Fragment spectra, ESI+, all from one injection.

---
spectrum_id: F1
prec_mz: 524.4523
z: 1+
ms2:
  - [83.0857, 5.5, "C6H11+"]
  - [85.1013, 17.1, "C6H13+"]
  - [87.0443, 3.0]
  - [89.0598, 100.0]
  - [97.1014, 7.2, "C7H13+"]
  - [99.1169, 2.4]
  - [107.0704, 2.2]
  - [111.1172, 3.6]
  - [117.0912, 4.5, "C6H13O2+"]
  - [133.0860, 54.2]
  - [177.1123, 15.4]
  - [195.1223, 2.4]
  - [239.1481, 2.5]
  - [283.1751, 15.6, "C12H27O7+"]
  - [313.3098, 5.4]
  - [357.3383, 2.3]
  - [447.3469, 2.8]
  - [507.4259, 19.5, "C28H59O7+"]
-> Tentatively CCCCCCCCCCCCCCCCOCCOCCOCCOCCOCCOCCO or a related isomer (C28H58O7, [M+NH4]+). Class: Organooxygen compounds. (p = 0.57). RT 419 s.
Candidates for C28H58O7 [M+NH4]+, with the chance of each: CCCCCCCCCCCCCCCCOCCOCCOCCOCCOCCOCCO (57%) | other (43%)

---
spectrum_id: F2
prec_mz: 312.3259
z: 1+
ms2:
  - [88.0759, 1.3, "C4H10NO+"]
  - [89.0599, 0.9]
  - [90.9771, 1.3]
  - [102.0910, 1.0, "C5H12NO+"]
  - [127.1043, 0.7]
  - [230.8030, 0.9]
  - [239.1505, 1.2]
  - [256.2629, 11.0, "C16H34NO+"]
  - [312.3266, 100.0, "C20H42NO+ precursor"]
-> Likely formula C20H41NO ([M+H]+, ion C20H42NO+). (p = 0.98). RT 419 s.
Candidates for C20H41NO [M+H]+, with the chance of each: Palmitamide, N-isobutyl-, CCCCCCCCCCCCCCCC(=O)NCC(C)C (10%) | N-butylhexadecanamide, CCCCCCCCCCCCCCCC(=O)NCCCC (5%) | other (85%)

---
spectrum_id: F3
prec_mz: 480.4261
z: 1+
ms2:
  - [83.0858, 3.9]
  - [85.1014, 17.6, "C6H13+"]
  - [89.0598, 100.0]
  - [97.1013, 5.7, "C7H13+"]
  - [107.0701, 2.6]
  - [111.1171, 4.2, "C8H15+"]
  - [133.0861, 55.8]
  - [151.0969, 5.0, "C6H15O4+"]
  - [177.1124, 10.2]
  - [195.1233, 2.8]
  - [239.1491, 21.1, "C10H23O6+"]
  - [313.3111, 4.2]
  - [447.3472, 3.9]
  - [463.3997, 27.1, "C26H55O6+"]
-> Tentatively 2-[2-[2-[2-(2-hexadecoxyethoxy)ethoxy]ethoxy]ethoxy]ethanol, CCCCCCCCCCCCCCCCOCCOCCOCCOCCOCCO or a related isomer (C26H54O6, [M+NH4]+). Class: Organooxygen compounds. (p = 0.69). RT 420 s.
Candidates for C26H54O6 [M+NH4]+, with the chance of each: 2-[2-[2-[2-(2-hexadecoxyethoxy)ethoxy]ethoxy]ethoxy]ethanol, CCCCCCCCCCCCCCCCOCCOCCOCCOCCOCCO (69%) | other (31%)

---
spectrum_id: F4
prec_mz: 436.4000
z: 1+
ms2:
  - [83.0858, 3.9]
  - [85.1014, 15.7, "C6H13+"]
  - [89.0599, 100.0]
  - [97.1014, 4.6, "C7H13+"]
  - [99.1165, 2.0]
  - [107.0705, 7.9, "C4H11O3+"]
  - [111.1170, 2.6]
  - [133.0861, 44.3]
  - [151.0965, 5.4, "C6H15O4+"]
  - [177.1125, 10.7]
  - [195.1229, 37.2, "C8H19O5+"]
  - [313.3105, 3.0]
  - [391.3036, 2.1]
  - [419.3734, 37.4, "C24H51O5+"]
-> Likely 2-[2-[2-(2-hexadecoxyethoxy)ethoxy]ethoxy]ethanol, CCCCCCCCCCCCCCCCOCCOCCOCCOCCO or a close isomer (C24H50O5, [M+NH4]+). Class: Organooxygen compounds. (p = 0.73). RT 421 s.
Candidates for C24H50O5 [M+NH4]+, with the chance of each: 2-[2-[2-(2-hexadecoxyethoxy)ethoxy]ethoxy]ethanol, CCCCCCCCCCCCCCCCOCCOCCOCCOCCO (73%) | other (27%)

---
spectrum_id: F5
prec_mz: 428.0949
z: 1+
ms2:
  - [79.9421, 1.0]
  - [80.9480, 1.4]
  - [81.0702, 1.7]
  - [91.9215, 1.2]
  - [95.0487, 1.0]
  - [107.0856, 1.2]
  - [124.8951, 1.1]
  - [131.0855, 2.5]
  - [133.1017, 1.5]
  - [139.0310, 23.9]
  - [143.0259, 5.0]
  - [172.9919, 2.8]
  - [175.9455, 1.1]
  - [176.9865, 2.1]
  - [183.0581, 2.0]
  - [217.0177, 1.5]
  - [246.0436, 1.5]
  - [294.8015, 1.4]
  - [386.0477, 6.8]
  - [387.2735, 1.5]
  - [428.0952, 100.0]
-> Losses from the precursor: C3H6 to 386.0477. Small ions: 133.1017 C10H13+, 131.0855 C10H11+, 81.0702 C6H9+. Formula: undetermined. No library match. RT 421 s.

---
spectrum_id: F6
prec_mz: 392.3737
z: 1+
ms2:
  - [83.0858, 2.9]
  - [85.1014, 15.6, "C6H13+"]
  - [89.0598, 100.0]
  - [97.1012, 2.3]
  - [107.0704, 5.5, "C4H11O3+"]
  - [133.0860, 27.3]
  - [149.0237, 2.0]
  - [151.0968, 77.6, "C6H15O4+"]
  - [375.3476, 17.3, "C22H47O4+"]
-> Likely 2-[2-(2-hexadecoxyethoxy)ethoxy]ethanol, CCCCCCCCCCCCCCCCOCCOCCOCCO or a close isomer (C22H46O4, [M+NH4]+). Class: Organooxygen compounds. (p = 0.71). RT 422 s.
Candidates for C22H46O4 [M+NH4]+, with the chance of each: 2-[2-(2-hexadecoxyethoxy)ethoxy]ethanol, CCCCCCCCCCCCCCCCOCCOCCOCCO (71%) | other (29%)

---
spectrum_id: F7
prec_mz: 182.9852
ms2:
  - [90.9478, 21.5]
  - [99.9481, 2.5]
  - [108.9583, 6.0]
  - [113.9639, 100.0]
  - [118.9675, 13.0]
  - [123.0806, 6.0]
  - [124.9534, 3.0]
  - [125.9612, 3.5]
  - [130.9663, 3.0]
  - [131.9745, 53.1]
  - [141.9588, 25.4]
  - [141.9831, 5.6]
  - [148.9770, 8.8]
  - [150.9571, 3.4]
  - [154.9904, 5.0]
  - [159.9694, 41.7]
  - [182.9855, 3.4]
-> Reads as inorganic or metal-containing ion. (p = 0.80). RT 425 s.

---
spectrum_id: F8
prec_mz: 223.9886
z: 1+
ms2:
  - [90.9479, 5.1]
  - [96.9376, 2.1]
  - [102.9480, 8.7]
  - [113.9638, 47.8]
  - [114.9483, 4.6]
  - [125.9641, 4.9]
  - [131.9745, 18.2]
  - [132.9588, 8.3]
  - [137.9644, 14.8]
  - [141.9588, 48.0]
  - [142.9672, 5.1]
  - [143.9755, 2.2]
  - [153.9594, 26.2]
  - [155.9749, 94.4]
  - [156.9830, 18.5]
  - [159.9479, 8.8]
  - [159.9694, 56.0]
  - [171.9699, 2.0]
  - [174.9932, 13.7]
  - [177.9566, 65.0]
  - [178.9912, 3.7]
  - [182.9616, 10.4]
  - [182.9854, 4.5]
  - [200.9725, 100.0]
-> Reads as inorganic or metal-containing ion. (p = 0.80). RT 429 s.

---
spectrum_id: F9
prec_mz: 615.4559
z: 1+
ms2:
  - [89.0598, 19.6]
  - [90.0631, 3.5]
  - [133.0863, 10.6]
  - [134.0893, 2.0]
  - [335.2196, 4.4, "C18H32NaO4+"]
  - [337.2352, 100.0, "C18H34NaO4+"]
  - [339.2511, 78.6, "C18H36NaO4+"]
-> Likely formula C36H64O6 ([M+Na]+, ion C36H64NaO6+). (p = 0.89). RT 430 s.

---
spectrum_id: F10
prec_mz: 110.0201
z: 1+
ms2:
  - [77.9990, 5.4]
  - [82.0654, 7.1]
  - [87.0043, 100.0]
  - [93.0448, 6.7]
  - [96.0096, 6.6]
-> Reads as magnesium adduct ion (MgC2H4N3O+). This scan alone may not settle the call. (p = 0.90). RT 435 s.

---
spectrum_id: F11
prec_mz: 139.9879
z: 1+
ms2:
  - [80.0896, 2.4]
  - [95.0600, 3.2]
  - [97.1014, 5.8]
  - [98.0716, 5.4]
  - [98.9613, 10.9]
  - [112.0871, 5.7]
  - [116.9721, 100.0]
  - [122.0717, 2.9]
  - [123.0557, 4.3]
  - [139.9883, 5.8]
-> Formula: undetermined. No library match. RT 436 s.

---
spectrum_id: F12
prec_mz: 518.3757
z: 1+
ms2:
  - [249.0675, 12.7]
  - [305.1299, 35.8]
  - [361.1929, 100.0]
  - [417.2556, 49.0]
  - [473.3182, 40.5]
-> Losses from the precursor: C2H7N to 473.3182. Tentative formulas, best first: C31H53NO3P+ 0.24. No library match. RT 438 s.

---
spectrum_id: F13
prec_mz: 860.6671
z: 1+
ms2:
  - [83.0859, 4.3, "C6H11+"]
  - [85.1014, 17.1, "C6H13+"]
  - [87.0443, 11.8, "C4H7O2+"]
  - [89.0598, 100.0, "C4H9O2+"]
  - [97.1013, 6.7, "C7H13+"]
  - [107.0705, 2.0]
  - [111.1171, 3.9]
  - [117.0910, 7.7, "C6H13O2+"]
  - [131.0702, 3.3]
  - [133.0861, 45.7, "C6H13O3+"]
  - [177.1124, 12.5, "C8H17O4+"]
  - [447.3490, 2.9]
-> Tentatively CCCCCCCCCCCCCCCCCCOCCOCCOCCOCCOCCOCCOCCOCCOCCOCCOCCOCCOCCO or a related isomer (C44H90O14, [M+NH4]+). Class: Organooxygen compounds. (p = 0.60). RT 438 s.
Candidates for C44H90O14 [M+NH4]+, with the chance of each: CCCCCCCCCCCCCCCCCCOCCOCCOCCOCCOCCOCCOCCOCCOCCOCCOCCOCCOCCO (60%) | other (40%)

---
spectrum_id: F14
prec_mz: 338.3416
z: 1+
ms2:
  - [79.0545, 5.9, "C6H7+"]
  - [81.0701, 42.8, "C6H9+"]
  - [83.0858, 60.0, "C6H11+"]
  - [85.1014, 15.0, "C6H13+"]
  - [86.0604, 9.0, "C4H8NO+"]
  - [93.0700, 17.2, "C7H9+"]
  - [95.0857, 40.9, "C7H11+"]
  - [97.0650, 19.1, "C6H9O+"]
  - [97.1014, 62.0, "C7H13+"]
  - [100.0759, 19.2, "C5H10NO+"]
  - [107.0857, 18.0, "C8H11+"]
  - [109.1014, 28.3, "C8H13+"]
  - [111.0806, 16.7, "C7H11O+"]
  - [111.1170, 30.5, "C8H15+"]
  - [114.0915, 21.8, "C6H12NO+"]
  - [121.1013, 28.5, "C9H13+"]
  - [123.1170, 18.0, "C9H15+"]
  - [125.0964, 13.7, "C8H13O+"]
  - [125.1326, 9.8, "C9H17+"]
  - [128.1072, 13.9, "C7H14NO+"]
  - [135.1170, 36.7, "C10H15+"]
  - [137.1326, 5.2, "C10H17+"]
  - [139.1120, 8.7, "C9H15O+"]
  - [142.1230, 7.3, "C8H16NO+"]
  - [149.1328, 25.0, "C11H17+"]
  - [153.1272, 7.1, "C10H17O+"]
  - [156.1389, 5.5, "C9H18NO+"]
  - [163.1483, 15.8, "C12H19+"]
  - [167.1436, 4.5, "C11H19O+"]
  - [177.1639, 8.5, "C13H21+"]
  - [191.1800, 5.7]
  - [205.1955, 4.4]
  - [226.2168, 4.1, "C14H28NO+"]
  - [303.3046, 38.1, "C22H39+"]
  - [321.3153, 43.0, "C22H41O+"]
  - [338.3420, 100.0, "C22H44NO+ precursor"]
-> Likely formula C22H43NO ([M+H]+, ion C22H44NO+). Class: Fatty Acyls. (p = 0.98). RT 439 s.

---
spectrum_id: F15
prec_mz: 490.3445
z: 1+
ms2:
  - [249.0675, 13.8, "C13H14O3P+"]
  - [305.1299, 39.2, "C17H22O3P+"]
  - [361.1931, 100.0, "C21H30O3P+"]
  - [417.2556, 44.6, "C25H38O3P+"]
  - [473.3183, 30.0, "C29H46O3P+"]
-> Ion formula probably C29H49NO3P+. Class: Benzene and substituted derivatives. (p = 0.78). RT 439 s.
Candidates for C29H45O3P [M+NH4]+, with the chance of each: bis(2,4-ditert-butylphenyl) methyl phosphite, COP(Oc1ccc(C(C)(C)C)cc1C(C)(C)C)Oc1ccc(C(C)(C)C)cc1C(C)(C)C (30%) | CC(C)(C)c1ccc(OP(C)(=O)Oc2ccc(C(C)(C)C)cc2C(C)(C)C)c(C(C)(C)C)c1 (11%) | other (59%)

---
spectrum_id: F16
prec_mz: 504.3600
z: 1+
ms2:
  - [249.0676, 12.6, "C13H14O3P+"]
  - [305.1302, 35.1, "C17H22O3P+"]
  - [361.1932, 100.0, "C21H30O3P+"]
  - [375.1734, 3.2]
  - [417.2557, 49.1, "C25H38O3P+"]
  - [473.3184, 44.1, "C29H46O3P+"]
-> Ion formula probably C30H51NO3P+. This ion alone may not settle the call. (p = 0.52). RT 439 s.

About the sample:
Sample origin: Homo sapiens
Acquired on: Q Exactive
Material: tooth powder
Extract: methanol-water (1:1)
Clinical group: no disease reported
Method: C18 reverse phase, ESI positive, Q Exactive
Data set: phase2 1000 teeth
